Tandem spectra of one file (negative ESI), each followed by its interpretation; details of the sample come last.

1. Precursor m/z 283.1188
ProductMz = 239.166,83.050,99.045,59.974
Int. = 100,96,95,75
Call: Tentative composition C14H19O6-. This scan alone may not settle the call. The spectrum may be mixed. Retention 12.8 min. Energy setting: 30.
Peaks: 83.050: C5H7O- | 99.045: C5H7O2-

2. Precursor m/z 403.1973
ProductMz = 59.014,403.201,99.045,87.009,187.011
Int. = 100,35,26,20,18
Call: Tentative composition C19H31O9-. The spectrum may be mixed. Retention 12.8 min. Energy setting: 30.
Peaks: 59.014: C2H3O2- | 87.009: C3H3O3- | 99.045: C5H7O2- | 403.201: C19H31O9- precursor

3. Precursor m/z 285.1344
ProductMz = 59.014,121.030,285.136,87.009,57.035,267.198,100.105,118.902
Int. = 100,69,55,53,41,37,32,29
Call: Tentative composition C14H21O6-. The spectrum may be mixed. Retention 12.8 min. Energy setting: 30.
Peaks: 57.035: C3H5O- | 59.014: C2H3O2- | 87.009: C3H3O3- | 121.030: C7H5O2- | 285.136: C14H21O6- precursor

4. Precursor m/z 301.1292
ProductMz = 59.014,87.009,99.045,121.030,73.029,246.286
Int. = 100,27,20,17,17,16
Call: Tentative composition C14H21O7-. The spectrum may be mixed. Retention 12.8 min. Energy setting: 30.
Peaks: 59.014: C2H3O2- | 73.029: C3H5O2- | 87.009: C3H3O3- | 99.045: C5H7O2- | 121.030: C7H5O2-

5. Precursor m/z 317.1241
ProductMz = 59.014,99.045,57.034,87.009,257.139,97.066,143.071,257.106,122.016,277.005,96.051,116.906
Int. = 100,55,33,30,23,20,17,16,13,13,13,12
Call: Tentative composition C14H21O8-. The spectrum may be mixed. Retention 12.8 min. Energy setting: 30.
Peaks: 57.034: C3H5O- | 59.014: C2H3O2- | 87.009: C3H3O3- | 97.066: C6H9O- | 99.045: C5H7O2- | 143.071: C7H11O3-

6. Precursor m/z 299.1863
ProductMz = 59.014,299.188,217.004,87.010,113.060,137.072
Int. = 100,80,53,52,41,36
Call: Tentative composition C16H27O5-. The spectrum may be mixed. Retention 12.8 min. Energy setting: 30.
Peaks: 59.014: C2H3O2- | 87.010: C3H3O3- | 113.060: C6H9O2- | 299.188: C16H27O5- precursor

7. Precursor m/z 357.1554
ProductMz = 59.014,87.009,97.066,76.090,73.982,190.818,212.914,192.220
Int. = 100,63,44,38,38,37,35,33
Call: Tentative composition C17H25O8-. The spectrum may be mixed. Retention 12.8 min. Energy setting: 30.
Peaks: 59.014: C2H3O2- | 87.009: C3H3O3- | 97.066: C6H9O-

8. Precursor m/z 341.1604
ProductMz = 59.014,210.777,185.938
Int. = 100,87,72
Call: Tentative composition C17H25O7-. The spectrum may be mixed. Retention 12.8 min. Energy setting: 30.

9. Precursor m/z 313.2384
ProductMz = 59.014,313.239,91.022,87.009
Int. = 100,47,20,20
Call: Tentative composition C18H33O4-. The spectrum may be mixed. Retention 12.8 min. Energy setting: 30.
Peaks: 59.014: C2H3O2- | 87.009: C3H3O3- | 313.239: C18H33O4- precursor

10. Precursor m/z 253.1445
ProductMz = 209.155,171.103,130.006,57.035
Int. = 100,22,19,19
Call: [M-H]- of C14H22O4; a weak lead is C=C1C(=O)OC(CCCCCCCC)C1C(=O)O or something close to it. The spectrum may be mixed. Retention 12.8 min. Energy setting: 30.
Ranked candidates for C14H22O4 [M-H]-: C=C1C(=O)OC(CCCCCCCC)C1C(=O)O: 21% | not listed: 79%
Peaks: 57.035: C3H5O- | 171.103: C9H15O3- | 209.155: C13H21O2-

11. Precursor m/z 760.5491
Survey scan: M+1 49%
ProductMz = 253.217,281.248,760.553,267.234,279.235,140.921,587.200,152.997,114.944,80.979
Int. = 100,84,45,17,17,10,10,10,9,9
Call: Ion C41H79NO9P-, likely [M+HCOO]- of C40H78NO7P; structure open. Retention 12.8 min. Energy setting: 30.
Peaks: 152.997: C3H6O5P- | 253.217: C16H29O2- | 267.234: C17H31O2- | 281.248: C18H33O2- | 760.553: C41H79NO9P- precursor

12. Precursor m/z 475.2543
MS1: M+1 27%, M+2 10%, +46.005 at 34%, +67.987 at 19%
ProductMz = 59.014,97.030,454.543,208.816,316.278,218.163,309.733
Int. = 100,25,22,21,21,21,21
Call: Tentative composition C23H39O10-. This scan alone may not settle the call. Retention 12.8 min. Energy setting: 30.
Peaks: 59.014: C2H3O2- | 97.030: C5H5O2-

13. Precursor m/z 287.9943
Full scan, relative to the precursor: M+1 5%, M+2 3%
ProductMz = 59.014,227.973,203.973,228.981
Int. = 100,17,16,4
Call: Losses from the precursor: C2H4O2 to 227.973. Candidate ion formulas, none certain: C8H8N3O5P2-, score 0.66; C6H11NO8PS-, score 0.19. If right, neutral C8H9N3O5P2, [M-H]-. If C8H8N3O5P2-: peaks explained: 227.973 C6H4N3O3P2-, 203.973 C4H4N3O3P2-, 59.014 C2H3O2-. Retention 12.8 min. Energy setting: 30.

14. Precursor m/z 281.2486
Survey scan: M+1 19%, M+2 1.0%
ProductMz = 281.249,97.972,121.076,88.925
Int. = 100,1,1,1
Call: Tentative composition C18H33O2-. This scan alone may not settle the call. Retention 12.8 min. Energy setting: 30.

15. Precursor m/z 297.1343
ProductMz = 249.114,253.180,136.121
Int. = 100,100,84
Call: Tentative composition C15H21O6-. This scan alone may not settle the call. The spectrum may be mixed. Retention 12.8 min. Energy setting: 30.

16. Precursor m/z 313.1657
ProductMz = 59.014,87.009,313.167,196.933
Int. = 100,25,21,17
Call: Tentative composition C16H25O6-. The spectrum may be mixed. Retention 12.8 min. Energy setting: 30.
Peaks: 59.014: C2H3O2- | 87.009: C3H3O3- | 313.167: C16H25O6- precursor

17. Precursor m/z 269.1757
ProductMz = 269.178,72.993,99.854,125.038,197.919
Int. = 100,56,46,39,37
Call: Tentative composition C15H25O4-. The spectrum may be mixed. Retention 12.8 min. Energy setting: 30.

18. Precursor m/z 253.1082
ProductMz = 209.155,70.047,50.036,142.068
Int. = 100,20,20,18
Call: The ion is C13H17O5-. This ion alone may not settle the call. The spectrum may be mixed. Retention 12.8 min. Energy setting: 30.

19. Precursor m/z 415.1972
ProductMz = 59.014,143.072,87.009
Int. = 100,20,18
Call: Tentative composition C20H31O9-. The spectrum may be mixed. Retention 12.8 min. Energy setting: 30.
Peaks: 59.014: C2H3O2- | 87.009: C3H3O3- | 143.072: C7H11O3-

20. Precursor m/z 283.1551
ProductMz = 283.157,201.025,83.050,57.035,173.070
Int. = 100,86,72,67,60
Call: Tentative composition C15H23O5-. The spectrum may be mixed. Retention 12.9 min. Energy setting: 30.

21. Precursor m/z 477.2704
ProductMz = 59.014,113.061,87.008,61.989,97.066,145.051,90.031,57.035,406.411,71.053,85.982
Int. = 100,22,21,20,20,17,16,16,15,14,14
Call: Tentative composition C23H41O10-. This ion alone may not settle the call. The spectrum may be mixed. Retention 12.9 min. Energy setting: 30.
Peaks: 57.035: C3H5O- | 59.014: C2H3O2- | 87.008: C3H3O3- | 97.066: C6H9O- | 113.061: C6H9O2- | 145.051: C6H9O4-

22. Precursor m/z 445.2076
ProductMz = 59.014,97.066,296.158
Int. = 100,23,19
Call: The ion is C21H33O10-. This scan alone may not settle the call. The spectrum may be mixed. Retention 12.9 min. Energy setting: 30.
Peaks: 59.014: C2H3O2- | 97.066: C6H9O-

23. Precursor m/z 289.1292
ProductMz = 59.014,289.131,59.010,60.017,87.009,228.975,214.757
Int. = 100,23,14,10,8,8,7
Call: The ion is C13H21O7-. This scan alone may not settle the call. The spectrum may be mixed. Retention 12.9 min. Energy setting: 30.
Peaks: 59.014: C2H3O2- | 87.009: C3H3O3- | 289.131: C13H21O7- precursor

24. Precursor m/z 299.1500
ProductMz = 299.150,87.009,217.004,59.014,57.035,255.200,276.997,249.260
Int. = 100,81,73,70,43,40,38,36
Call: The ion is C15H23O6-. This scan alone may not settle the call. The spectrum may be mixed. Retention 12.9 min. Energy setting: 30.
Peaks: 57.035: C3H5O- | 59.014: C2H3O2- | 87.009: C3H3O3- | 299.150: C15H23O6- precursor

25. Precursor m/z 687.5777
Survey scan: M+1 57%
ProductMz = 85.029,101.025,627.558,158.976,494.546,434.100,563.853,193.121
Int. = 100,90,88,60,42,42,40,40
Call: Tentative composition C40H79O8-. This scan alone may not settle the call. Retention 12.9 min. Energy setting: 30.
Ranked candidates for C40H80O8 [M-H]-: cyclotetracontane-1,1,2,2,3,3,4,4-octol, OC1(O)CCCCCCCCCCCCCCCCCCCCCCCCCCCCCCCCCCCCC(O)(O)C(O)(O)C1(O)O: 13% | not listed: 87%
Peaks: 85.029: C4H5O2- | 101.025: C4H5O3- | 627.558: C38H75O6-

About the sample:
Sample origin: Caenorhabditis elegans
Mass spectrometer: Thermo Orbitrap ID-X Tribrid
Study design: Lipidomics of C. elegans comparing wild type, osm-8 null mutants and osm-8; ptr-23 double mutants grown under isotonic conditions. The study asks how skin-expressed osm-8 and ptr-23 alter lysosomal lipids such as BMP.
Genotype: osm-8(dr170) mutant
Material: whole worms (day 1 adults)
Medium: NGM plates with OP50, 51 mM NaCl
Method: negative mode lipidomics, C18
Time: day 1 adult
Project: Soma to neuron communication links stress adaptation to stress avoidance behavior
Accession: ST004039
